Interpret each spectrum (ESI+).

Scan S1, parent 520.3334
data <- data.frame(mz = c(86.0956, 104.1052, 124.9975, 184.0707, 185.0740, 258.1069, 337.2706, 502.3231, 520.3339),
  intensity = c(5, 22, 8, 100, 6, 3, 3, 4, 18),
  annotation = c("C5H12N+", "C5H14NO+", "C2H6O4P+", "C5H15NO4P+", NA, NA, NA, NA, "C26H51NO7P+ precursor"))
Result: A weak lead: LPC 18:2, C26H50NO7P, [M+H]+. Elutes at 6.3 min.

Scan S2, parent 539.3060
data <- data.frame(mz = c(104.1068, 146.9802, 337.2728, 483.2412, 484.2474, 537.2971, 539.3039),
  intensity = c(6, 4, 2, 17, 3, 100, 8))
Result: Losses from the precursor: C4H8 to 483.2412. Small ions: 104.1068 C5H14NO+. Formula: undetermined. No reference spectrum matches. Elutes at 6.3 min.

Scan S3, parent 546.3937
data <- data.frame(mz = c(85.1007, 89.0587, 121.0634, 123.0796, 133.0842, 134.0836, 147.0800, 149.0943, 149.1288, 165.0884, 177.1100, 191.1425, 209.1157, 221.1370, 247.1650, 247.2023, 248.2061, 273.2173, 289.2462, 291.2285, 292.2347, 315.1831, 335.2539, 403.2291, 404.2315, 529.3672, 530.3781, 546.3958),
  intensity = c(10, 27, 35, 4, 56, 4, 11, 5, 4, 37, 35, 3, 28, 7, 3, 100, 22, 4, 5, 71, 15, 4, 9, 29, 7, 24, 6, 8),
  annotation = c("C6H13+", NA, "C8H9O+", "C8H11O+", NA, NA, "C10H11O+", "C10H13O+", NA, "C10H13O2+", NA, NA, "C12H17O3+", NA, NA, "C17H27O+", NA, NA, NA, "C19H31O2+", NA, NA, NA, "C20H35O8+", NA, "C29H53O8+", NA, "C29H56NO8+ precursor"))
Result: Tentatively CCCCCCCCCc1ccc(OCCOCCOCCOCCOCCOCCOCCO)cc1 or a related isomer (C29H52O8, [M+NH4]+). Elutes at 7.1 min.
Chance of each structure for C29H52O8 [M+NH4]+: CCCCCCCCCc1ccc(OCCOCCOCCOCCOCCOCCOCCO)cc1, p=0.21 | CCCCCCC(C)(C)c1ccc(OCCOCCOCCOCCOCCOCCOCCO)cc1, p=0.17 | not listed, p=0.62

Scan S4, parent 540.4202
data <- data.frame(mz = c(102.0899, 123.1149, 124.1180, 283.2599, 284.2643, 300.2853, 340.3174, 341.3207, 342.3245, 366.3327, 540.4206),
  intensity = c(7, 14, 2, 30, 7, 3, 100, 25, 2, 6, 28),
  annotation = c("C5H12NO+", "C9H15+", NA, "C18H35O2+", NA, NA, "C21H42NO2+", NA, NA, "C23H44NO2+", "C31H58NO6+ precursor"))
Result: C31H58NO6+; most likely C31H57NO6 as [M+H]+. No structure assigned. Elutes at 7.4 min.
Chance of each structure for C31H57NO6 [M+H]+: CCCCCCCCCCCCCCCC(=O)OCCN1C(C)(C)CC(OC(=O)CCC(=O)O)CC1(C)C (in silico), p=0.23 | not listed, p=0.77

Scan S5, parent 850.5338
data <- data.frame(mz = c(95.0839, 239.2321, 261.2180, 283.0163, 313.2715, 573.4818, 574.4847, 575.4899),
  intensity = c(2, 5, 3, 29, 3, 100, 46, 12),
  annotation = c(NA, NA, NA, NA, NA, "C37H65O4+", NA, NA))
Result: Tentative composition C43H81NO13P+. Elutes at 7.4 min.

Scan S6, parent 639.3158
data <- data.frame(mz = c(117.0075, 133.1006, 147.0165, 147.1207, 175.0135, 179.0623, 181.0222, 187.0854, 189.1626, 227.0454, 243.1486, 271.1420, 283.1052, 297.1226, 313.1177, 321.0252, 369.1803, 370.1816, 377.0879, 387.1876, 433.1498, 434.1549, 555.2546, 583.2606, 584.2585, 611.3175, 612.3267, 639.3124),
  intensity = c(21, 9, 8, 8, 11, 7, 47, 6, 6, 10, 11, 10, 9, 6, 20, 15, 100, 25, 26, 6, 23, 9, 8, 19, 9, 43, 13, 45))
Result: Losses from the precursor: CO to 611.3175. Small ions: 133.1006 C10H13+. Formula: undetermined. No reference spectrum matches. Elutes at 7.9 min.

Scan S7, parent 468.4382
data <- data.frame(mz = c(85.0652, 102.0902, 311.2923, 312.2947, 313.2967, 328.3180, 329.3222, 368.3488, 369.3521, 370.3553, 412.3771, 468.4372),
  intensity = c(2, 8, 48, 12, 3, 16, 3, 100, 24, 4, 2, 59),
  annotation = c(NA, "C5H12NO+", "C20H39O2+", NA, NA, "C20H42NO2+", NA, "C23H46NO2+", NA, NA, NA, "C29H58NO3+ precursor"))
Result: Tentatively CCCCCCCCCCCCCCCCCC(=O)OCCN1C(C)(C)CC(O)CC1(C)C or a related isomer (C29H57NO3, [M+H]+). Elutes at 7.9 min.
Chance of each structure for C29H57NO3 [M+H]+: CCCCCCCCCCCCCCCCCC(=O)OCCN1C(C)(C)CC(O)CC1(C)C, p=0.63 | not listed, p=0.37

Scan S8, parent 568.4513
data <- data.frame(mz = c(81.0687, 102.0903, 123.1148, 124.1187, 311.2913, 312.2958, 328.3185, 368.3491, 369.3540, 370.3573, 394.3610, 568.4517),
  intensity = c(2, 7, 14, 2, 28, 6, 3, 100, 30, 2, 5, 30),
  annotation = c(NA, "C5H12NO+", "C9H15+", NA, "C20H39O2+", NA, NA, "C23H46NO2+", NA, NA, "C25H48NO2+", "C33H62NO6+ precursor"))
Result: C33H62NO6+; most likely C33H61NO6 as [M+H]+. No structure assigned. Elutes at 8.0 min.
Chance of each structure for C33H61NO6 [M+H]+: CCCCCCCCCCCCCCCCCC(=O)OCCN1C(C)(C)CC(OC(=O)CCC(=O)O)CC1(C)C (in silico), p=0.21 | not listed, p=0.79

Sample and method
Species: Solanum tuberosum
MS platform: maXis
Preparation in this study: C18 reversed-phase UHPLC on a Bruker maXis Impact, positive polarity, LC-MS and LC-MS/MS.
Method: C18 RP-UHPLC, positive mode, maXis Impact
Title: Food potato 2018
Accession: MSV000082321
